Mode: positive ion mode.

MsmsSpectrum(SpectrumId="F1", SelectedIonMz=279.1588, ChargeState="1+", mz=[57.0700, 149.0228, 167.0330], intensity=[218, 1000, 31], ann=["C4H9+", "C8H5O3+", ""])
Call: Tentatively Dibutyl phthalate, CCCCOC(=O)c1ccccc1C(=O)OCCCC or a related isomer (C16H22O4, [M+H]+). Class: Benzene and substituted derivatives. Confidence 0.55.
Possible structures for C16H22O4 [M+H]+ (probability): 55% Dibutyl phthalate, CCCCOC(=O)c1ccccc1C(=O)OCCCC; 11% Diisobutyl phthalate, CC(C)COC(=O)c1ccccc1C(=O)OCC(C)C; 34% none of these

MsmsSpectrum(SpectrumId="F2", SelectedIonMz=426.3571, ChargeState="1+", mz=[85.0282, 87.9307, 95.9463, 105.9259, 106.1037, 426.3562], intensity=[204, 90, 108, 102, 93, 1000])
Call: Tentative composition C25H48NO4+.

MsmsSpectrum(SpectrumId="F3", SelectedIonMz=279.1586, ChargeState="1+", mz=[57.0700, 149.0228], intensity=[238, 1000], ann=["C4H9+", "C8H5O3+"])
Call: Tentatively Dibutyl phthalate, CCCCOC(=O)c1ccccc1C(=O)OCCCC or a related isomer (C16H22O4, [M+H]+). Class: Benzene and substituted derivatives. Confidence 0.55.
Possible structures for C16H22O4 [M+H]+ (probability): 55% Dibutyl phthalate, CCCCOC(=O)c1ccccc1C(=O)OCCCC; 11% Diisobutyl phthalate, CC(C)COC(=O)c1ccccc1C(=O)OCC(C)C; 34% none of these

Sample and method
Species: Homo sapiens
Mass spectrometer: Thermo Q Exactive Orbitrap
Strain: CWR22res
Extract: butanol-methanol 1:1
Material: prostate cancer cells
Genotype: empty vector control
Sample metadata: condition: CWR22res_EV; chromatography: Reversed phase; Acquity CSH C18 (100 x 2.1mm, 1.7um)
Title: THEM6-mediated lipid remodelling sustains stress resistance in cancer (Part 3)
